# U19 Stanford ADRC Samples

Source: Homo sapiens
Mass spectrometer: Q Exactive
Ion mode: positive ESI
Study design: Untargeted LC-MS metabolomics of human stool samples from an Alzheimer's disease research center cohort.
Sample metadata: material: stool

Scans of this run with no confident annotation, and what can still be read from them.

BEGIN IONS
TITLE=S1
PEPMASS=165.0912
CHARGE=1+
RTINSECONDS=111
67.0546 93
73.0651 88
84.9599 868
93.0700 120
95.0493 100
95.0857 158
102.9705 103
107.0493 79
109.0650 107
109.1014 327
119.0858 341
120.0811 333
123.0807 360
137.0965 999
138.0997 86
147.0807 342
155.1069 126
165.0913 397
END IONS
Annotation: Mass differences fit H2O to 147.0807, CO to 137.0965, C2H2O to 123.0807, CH2O2 to 119.0858. Low-mass fragments fit 137.0965 C9H13O+, 123.0807 C8H11O+, 120.0811 C8H10N+, 119.0858 C9H11+, 109.1014 C8H13+, 109.0650 C7H9O+, 107.0493 C7H7O+, 95.0857 C7H11+, 95.0493 C6H7O+, 93.0700 C7H9+, 73.0651 C4H9O+, 67.0546 C5H7+. Commonly read as 120.0811 (phenylalanine immonium), though other structures fit. Formula: undetermined. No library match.

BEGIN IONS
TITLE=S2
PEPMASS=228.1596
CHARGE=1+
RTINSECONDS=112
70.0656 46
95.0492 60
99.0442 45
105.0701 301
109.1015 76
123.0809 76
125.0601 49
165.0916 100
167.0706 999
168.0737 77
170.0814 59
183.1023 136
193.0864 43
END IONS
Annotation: Likely formula C12H18O3 ([M+NH4]+, ion C12H22NO3+). Some main peaks are unassigned, so the spectrum may be mixed.

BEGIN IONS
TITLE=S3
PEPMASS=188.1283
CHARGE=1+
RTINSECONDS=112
55.0548 83 C4H7+
71.0858 153 C5H11+
74.0240 999 C2H4NO2+
81.0701 53 C6H9+
95.0857 54 C7H11+ (loss of C2H7NO3)
97.1013 191 C7H13+ (loss of C2H5NO3)
99.0806 270 C6H11O+ (loss of C3H7NO2)
115.1120 357 C7H15O+ (loss of C2H3NO2)
123.0807 153 C8H11O+ (loss of CH7NO2)
125.0964 61 C8H13O+ (loss of CH5NO2)
142.1229 321 C8H16NO+ (loss of CH2O2)
151.0755 47
188.1286 43 C9H18NO3+ (precursor)
END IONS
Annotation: [M+H]+ of C9H17NO3, probably 2-amino-4-oxononanoic acid, CCCCCC(=O)CC(N)C(=O)O. Likely class: Carboxylic acids and derivatives. (p = 0.70).
Ranked candidates for C9H17NO3 [M+H]+: 70% 2-amino-4-oxononanoic acid, CCCCCC(=O)CC(N)C(=O)O; 30% other

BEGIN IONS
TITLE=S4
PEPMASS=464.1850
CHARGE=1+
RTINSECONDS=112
95.0493 192 C6H7O+
110.0966 403 C7H12N+
113.0711 78 C5H9N2O+
124.0761 167 C7H10NO+
125.0058 264 C6H5OS+
138.0917 999 C8H12NO+
139.0952 86
145.0432 340 C5H9N2OS+
153.0369 61 C8H9OS+
170.0636 123 C8H12NOS+
190.8886 58
232.0426 78 C12H10NO2S+
236.7746 53
263.0852 147 C13H15N2O2S+
266.0818 126
325.0871 60 C14H17N2O5S+
402.1852 220 C21H28N3O3S+ (loss of CH2O3)
403.1893 105
END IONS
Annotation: Best ion formula, uncertain: C22H30N3O6S+. (p = 0.63)

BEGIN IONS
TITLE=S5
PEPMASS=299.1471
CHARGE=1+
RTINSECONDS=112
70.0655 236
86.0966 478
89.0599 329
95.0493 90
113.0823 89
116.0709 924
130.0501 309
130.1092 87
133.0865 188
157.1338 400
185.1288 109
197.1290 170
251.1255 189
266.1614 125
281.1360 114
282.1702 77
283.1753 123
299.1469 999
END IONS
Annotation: Mass differences fit H2O to 281.1360. Ranked ion formulas (unconfirmed): C11H19N6O4+ 0.78. If right, neutral C11H18N6O4, [M+H]+. Under C11H19N6O4+: fragment formulas: 281.1360 C11H17N6O3+, 251.1255 C10H15N6O2+, 185.1288 C9H17N2O2+, 157.1338 C8H17N2O+, 133.0865 C6H13O3+, 130.0501 C5H8NO3+, 116.0709 C5H10NO2+, 113.0823 C4H9N4+, 95.0493 C6H7O+, 89.0599 C4H9O2+, 86.0966 C5H12N+, 70.0655 C4H8N+. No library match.

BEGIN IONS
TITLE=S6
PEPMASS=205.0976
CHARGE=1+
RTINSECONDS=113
79.0544 35 C6H7+
81.0702 92 C6H9+
90.9768 31
95.0856 157 C7H11+
105.0701 52 C8H9+
109.0651 96 C7H9O+ (loss of C4H4N2O)
123.0807 419 C8H11O+ (loss of C3H2N2O)
124.0839 33
125.0965 29
127.0757 27 C7H11O2+ (loss of C4H2N2)
141.0914 135
151.0756 196 C9H11O2+ (loss of C2H2N2)
152.0788 31
169.0862 120
187.0969 112
188.0709 39 C11H10NO2+ (loss of NH3)
190.0741 196 C10H10N2O2+•
205.0975 999 C11H13N2O2+ (precursor)
END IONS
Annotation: Likely formula C11H12N2O2 ([M+H]+, ion C11H13N2O2+). (p = 0.74)

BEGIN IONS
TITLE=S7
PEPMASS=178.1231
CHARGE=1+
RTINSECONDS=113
55.0184 90 C3H3O+
58.0657 230 C3H8N+
73.0288 320
85.0286 110
91.0543 267 C7H7+ (loss of C4H9NO)
97.0287 85
100.0758 608 C5H10NO+ (loss of C6H6)
107.0858 75 C8H11+ (loss of C3H5NO)
119.0494 644 C8H7O+ (loss of C3H9N)
119.0857 80 C9H11+ (loss of C2H5NO)
120.0811 881 C8H10N+ (loss of C3H6O)
121.0650 102 C8H9O+ (loss of C3H7N)
127.0390 74
133.1014 94 C10H13+ (loss of CH3NO)
147.0444 127
160.0762 89
161.0961 137 C11H13O+ (loss of NH3)
178.1229 999 C11H16NO+ (precursor)
END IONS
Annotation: Likely formula C11H15NO ([M+H]+, ion C11H16NO+). (p = 0.74)

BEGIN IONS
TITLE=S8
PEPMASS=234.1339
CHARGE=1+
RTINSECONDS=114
72.0447 58 C3H6NO+
85.0650 45 C5H9O+
88.0394 69 C3H6NO2+
104.0708 999 C4H10NO2+
105.0741 47
124.0760 43 C7H10NO+
130.0502 58 C5H8NO3+
184.0973 69 C9H14NO3+ (loss of CH6O2)
202.1079 83 C9H16NO4+ (loss of CH4O)
216.1233 109 C10H18NO4+ (loss of H2O)
234.1339 110 C10H20NO5+ (precursor)
END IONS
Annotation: Tentatively Methyl pantothenate, COC(=O)CCNC(=O)C(O)C(C)(C)CO (C10H19NO5, [M+H]+). Likely class: Carboxylic acids and derivatives. (p = 0.65).
Ranked candidates for C10H19NO5 [M+H]+: 65% Methyl pantothenate, COC(=O)CCNC(=O)C(O)C(C)(C)CO; 35% other
